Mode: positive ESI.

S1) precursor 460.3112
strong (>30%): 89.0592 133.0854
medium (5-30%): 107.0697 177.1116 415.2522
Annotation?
[M+NH4]+ of C20H42O10; best candidate, uncertain: PEG-10EO, CCOCCOCCOCCOCCOCCOCCOCCOCCOCCO. Likely class: Organooxygen compounds. Observed at 203 s.
Chance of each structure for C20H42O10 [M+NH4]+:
PEG-10EO, CCOCCOCCOCCOCCOCCOCCOCCOCCOCCO 54%
something else 46%
Annotated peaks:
89.0592 = C4H9O2+
107.0697 = C4H11O3+
133.0854 = C6H13O3+
177.1116 = C8H17O4+
415.2522 = C18H39O10+

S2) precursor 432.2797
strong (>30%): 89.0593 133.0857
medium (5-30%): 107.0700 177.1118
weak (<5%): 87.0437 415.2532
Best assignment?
Likely Nonaethylene glycol, OCCOCCOCCOCCOCCOCCOCCOCCOCCO (C18H38O10, [M+NH4]+). Likely class: Organooxygen compounds. Observed at 205 s.
Chance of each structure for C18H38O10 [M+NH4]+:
Nonaethylene glycol, OCCOCCOCCOCCOCCOCCOCCOCCOCCO 88%
something else 12%
Annotated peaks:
87.0437 = C4H7O2+
89.0593 = C4H9O2+ (piece *CCOCCO)
107.0700 = C4H11O3+ (piece *OCCOCCO)
133.0857 = C6H13O3+ (piece *CCOCCOCCO)
177.1118 = C8H17O4+ (piece *CCOCCOCCOCCO)
415.2532 = C18H39O10+

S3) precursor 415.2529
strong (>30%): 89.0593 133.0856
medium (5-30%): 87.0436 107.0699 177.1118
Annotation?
[M+H]+ of C18H38O10; best candidate, uncertain: Nonaethylene glycol, OCCOCCOCCOCCOCCOCCOCCOCCOCCO. Likely class: Organooxygen compounds. Observed at 207 s.
Chance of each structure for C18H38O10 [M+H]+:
Nonaethylene glycol, OCCOCCOCCOCCOCCOCCOCCOCCOCCO 59%
something else 41%
Annotated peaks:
87.0436 = C4H7O2+
89.0593 = C4H9O2+
107.0699 = C4H11O3+
133.0856 = C6H13O3+
177.1118 = C8H17O4+

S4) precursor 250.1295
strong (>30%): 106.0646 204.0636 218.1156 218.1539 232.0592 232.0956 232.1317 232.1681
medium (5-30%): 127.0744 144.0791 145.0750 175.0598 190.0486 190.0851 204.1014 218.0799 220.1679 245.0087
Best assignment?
By mass alone: 106.0646 C7H8N+. Observed at 212 s.

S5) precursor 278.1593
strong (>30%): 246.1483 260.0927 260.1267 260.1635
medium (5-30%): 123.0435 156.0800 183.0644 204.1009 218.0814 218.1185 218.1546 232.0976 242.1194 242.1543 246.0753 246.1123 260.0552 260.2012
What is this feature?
No annotation. Observed at 215 s.

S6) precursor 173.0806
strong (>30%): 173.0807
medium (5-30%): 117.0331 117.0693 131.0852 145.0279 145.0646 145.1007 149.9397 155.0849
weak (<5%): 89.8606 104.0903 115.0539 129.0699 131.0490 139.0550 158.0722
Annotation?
Tentative composition C8H13O4+. Another ion of the same compound would help confirm this. Observed at 215 s.

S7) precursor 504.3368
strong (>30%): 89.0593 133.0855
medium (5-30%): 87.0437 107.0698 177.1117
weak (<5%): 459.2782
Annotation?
[M+NH4]+ of C22H46O11; best candidate, uncertain: CCOCCOCCOCCOCCOCCOCCOCCOCCOCCOCCO. Likely class: Organooxygen compounds. Observed at 219 s.
Chance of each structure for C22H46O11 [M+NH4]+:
CCOCCOCCOCCOCCOCCOCCOCCOCCOCCOCCO 64%
OCCOCCOCCOCCOCCCCOCCOCCOCCOCCOCCO 3%
something else 33%
Annotated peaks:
87.0437 = C4H7O2+
89.0593 = C4H9O2+
107.0698 = C4H11O3+
133.0855 = C6H13O3+
177.1117 = C8H17O4+
459.2782 = C20H43O11+

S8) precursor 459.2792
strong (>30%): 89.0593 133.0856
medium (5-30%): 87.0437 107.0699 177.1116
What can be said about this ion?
Likely decaethylene glycol, OCCOCCOCCOCCOCCOCCOCCOCCOCCOCCO (C20H42O11, [M+H]+). Likely class: Organooxygen compounds. Observed at 219 s.
Chance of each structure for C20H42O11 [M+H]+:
decaethylene glycol, OCCOCCOCCOCCOCCOCCOCCOCCOCCOCCO 72%
something else 28%
Annotated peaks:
87.0437 = C4H7O2+
89.0593 = C4H9O2+ (piece *CCOCCO)
107.0699 = C4H11O3+ (piece *OCCOCCO)
133.0856 = C6H13O3+ (piece *CCOCCOCCO)
177.1116 = C8H17O4+ (piece *CCOCCOCCOCCO)

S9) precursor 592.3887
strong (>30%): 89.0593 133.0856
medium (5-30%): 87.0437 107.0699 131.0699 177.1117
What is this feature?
Likely formula C26H54O13 ([M+NH4]+, ion C26H58NO13+). Likely class: Organooxygen compounds. Observed at 240 s.
Chance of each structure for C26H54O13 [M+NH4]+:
CCOCCOCCOCCOCCOCCOCCOCCOCCOCCOCCOCCOCCO 43%
OCCOCCOCCOCCOCCOCCCCOCCOCCOCCOCCOCCOCCO 5%
something else 52%
Annotated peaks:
87.0437 = C4H7O2+
89.0593 = C4H9O2+
107.0699 = C4H11O3+
131.0699 = C6H11O3+
133.0856 = C6H13O3+
177.1117 = C8H17O4+

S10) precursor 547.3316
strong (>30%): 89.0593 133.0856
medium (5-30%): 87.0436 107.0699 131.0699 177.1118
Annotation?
Likely dodecaethylene glycol, OCCOCCOCCOCCOCCOCCOCCOCCOCCOCCOCCOCCO (C24H50O13, [M+H]+). Likely class: Organooxygen compounds. Observed at 241 s.
Chance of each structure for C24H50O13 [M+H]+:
dodecaethylene glycol, OCCOCCOCCOCCOCCOCCOCCOCCOCCOCCOCCOCCO 84%
something else 16%
Annotated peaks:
87.0436 = C4H7O2+
89.0593 = C4H9O2+ (piece *CCOCCO)
107.0699 = C4H11O3+ (piece *OCCOCCO)
131.0699 = C6H11O3+
133.0856 = C6H13O3+ (piece *CCOCCOCCO)
177.1118 = C8H17O4+ (piece *CCOCCOCCOCCO)

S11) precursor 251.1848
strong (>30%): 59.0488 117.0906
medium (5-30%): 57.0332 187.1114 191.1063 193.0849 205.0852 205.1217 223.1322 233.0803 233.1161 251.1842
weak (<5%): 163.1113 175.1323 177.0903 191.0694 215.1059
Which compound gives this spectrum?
Tentatively Tetrapropylene glycol, CC(O)COC(C)COC(C)COC(C)CO or a related isomer (C12H26O5, [M+H]+). Likely class: Organooxygen compounds. Observed at 249 s.
Chance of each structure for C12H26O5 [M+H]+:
Tetrapropylene glycol, CC(O)COC(C)COC(C)COC(C)CO 26%
CC(O)COCC(C)OC(C)COCC(C)O 11%
something else 63%
Annotated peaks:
57.0332 = C3H5O+
59.0488 = C3H7O+
117.0906 = C6H13O2+
163.1113 = C11H15O+
175.1323 = C9H19O3+
251.1842 = precursor

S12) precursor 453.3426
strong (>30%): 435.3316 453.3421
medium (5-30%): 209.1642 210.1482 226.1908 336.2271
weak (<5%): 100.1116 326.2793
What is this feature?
[M+H]+ of C24H44N4O4; best candidate, uncertain: O=C1CCCCC(=O)NCCCCCCNC(=O)CCCCC(=O)NCCCCCCN1. Likely class: Lactams. Observed at 249 s.
Chance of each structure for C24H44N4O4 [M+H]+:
O=C1CCCCC(=O)NCCCCCCNC(=O)CCCCC(=O)NCCCCCCN1 64%
O=C1CCCCCNC(=O)CCCCCNC(=O)CCCCCNC(=O)CCCCCN1 8%
something else 28%
Annotated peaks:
100.1116 = C6H14N+
209.1642 = C12H21N2O+
210.1482 = C12H20NO2+
226.1908 = C12H24N3O+
326.2793 = C18H36N3O2+
336.2271 = C18H30N3O3+
435.3316 = C24H43N4O3+
453.3421 = precursor

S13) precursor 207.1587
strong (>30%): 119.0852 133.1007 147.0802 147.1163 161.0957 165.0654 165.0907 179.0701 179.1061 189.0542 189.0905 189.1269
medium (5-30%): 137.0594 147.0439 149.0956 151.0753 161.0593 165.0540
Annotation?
Ion formula C10H23O4+; adduct and structure open. This scan alone may not settle the call. Observed at 251 s.

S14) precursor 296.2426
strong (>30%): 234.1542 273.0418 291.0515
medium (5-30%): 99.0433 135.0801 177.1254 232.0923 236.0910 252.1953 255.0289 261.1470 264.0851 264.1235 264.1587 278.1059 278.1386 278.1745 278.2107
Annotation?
No confident match or formula. Observed at 252 s.

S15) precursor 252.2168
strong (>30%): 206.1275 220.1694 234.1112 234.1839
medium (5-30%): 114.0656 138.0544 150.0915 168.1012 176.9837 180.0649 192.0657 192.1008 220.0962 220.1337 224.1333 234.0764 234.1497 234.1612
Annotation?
Tentative composition C12H30NO4+. This scan alone may not settle the call. Observed at 260 s.

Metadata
Source given for the study: environmental samples
Instrument: LTQ Orbitrap Elite
Sample metadata: material: sea spray aerosol on filter
Dataset: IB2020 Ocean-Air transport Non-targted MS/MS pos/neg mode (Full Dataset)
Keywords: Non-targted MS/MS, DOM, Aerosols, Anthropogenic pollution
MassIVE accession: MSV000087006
